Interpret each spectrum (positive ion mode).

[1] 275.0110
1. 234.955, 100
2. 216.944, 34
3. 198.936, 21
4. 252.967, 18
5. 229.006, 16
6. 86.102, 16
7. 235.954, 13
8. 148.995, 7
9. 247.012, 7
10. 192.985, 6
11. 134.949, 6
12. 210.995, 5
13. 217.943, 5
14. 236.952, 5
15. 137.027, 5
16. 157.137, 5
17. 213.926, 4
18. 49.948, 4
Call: Reads as inorganic or metal-containing ion. Eluted at 72 s.

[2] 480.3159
1. 335.193, 100
2. 353.203, 47
3. 317.183, 31
4. 289.195, 18
5. 336.196, 16
6. 335.241, 14
7. 176.111, 13 C8H18NOS+
8. 188.149, 7 C10H22NS+
9. 353.251, 6
10. 317.230, 6
11. 354.205, 6
12. 158.102, 6 C8H16NS+
13. 318.188, 6
14. 444.297, 5 C27H42NO2S+ (2 H2O lost)
15. 462.308, 5 C27H44NO3S+ (H2O lost)
16. 227.146, 4
17. 336.245, 4
18. 426.287, 4 C27H40NOS+ (3 H2O lost)
Call: Tentatively CSCCNC(=O)CCC(C)C1CCC2C3C(=O)CC4CC(O)CCC4(C)C3CC(O)C12C (C27H45NO4S, [M+H]+). Likely class: Steroids and steroid derivatives. A better scan would help confirm this. Eluted at 319 s.
Candidates for C27H45NO4S [M+H]+, with the chance of each: CSCCNC(=O)CCC(C)C1CCC2C3C(=O)CC4CC(O)CCC4(C)C3CC(O)C12C (0.66) | not listed (0.34)

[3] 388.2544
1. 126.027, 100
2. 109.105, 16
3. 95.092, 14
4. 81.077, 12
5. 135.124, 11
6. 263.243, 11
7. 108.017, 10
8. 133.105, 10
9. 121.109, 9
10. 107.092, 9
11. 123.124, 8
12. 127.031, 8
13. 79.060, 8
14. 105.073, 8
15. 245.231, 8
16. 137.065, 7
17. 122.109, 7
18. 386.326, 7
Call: Tentative composition C20H38NO4S+. Some main peaks are unassigned, so the spectrum may be mixed. Eluted at 399 s.

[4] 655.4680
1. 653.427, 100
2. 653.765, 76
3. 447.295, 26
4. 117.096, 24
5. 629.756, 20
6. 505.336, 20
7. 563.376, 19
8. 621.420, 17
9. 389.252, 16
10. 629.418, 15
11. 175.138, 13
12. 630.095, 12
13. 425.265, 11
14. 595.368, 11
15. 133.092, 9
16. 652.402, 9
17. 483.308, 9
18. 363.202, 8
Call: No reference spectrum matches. No confident formula. Eluted at 579 s.

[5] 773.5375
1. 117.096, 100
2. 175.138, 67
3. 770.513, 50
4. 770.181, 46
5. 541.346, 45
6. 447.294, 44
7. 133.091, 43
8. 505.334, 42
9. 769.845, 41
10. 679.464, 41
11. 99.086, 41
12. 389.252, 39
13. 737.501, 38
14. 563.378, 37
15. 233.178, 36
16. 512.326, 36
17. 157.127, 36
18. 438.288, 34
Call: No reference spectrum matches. No confident formula. Eluted at 646 s.

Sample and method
Sample origin: Mus musculus
MS platform: impact
Run details: treatment: Trypanosoma cruzi infection (CL+Luc); infection phase: post; extract: 50% methanol; latitude and longitude as deposited: 32.84 N, 117.26 W; material: feces; health: Chagas disease (infected); time: day 21 post-infection; method: LC-MS C18 positive ESI, maXis Impact
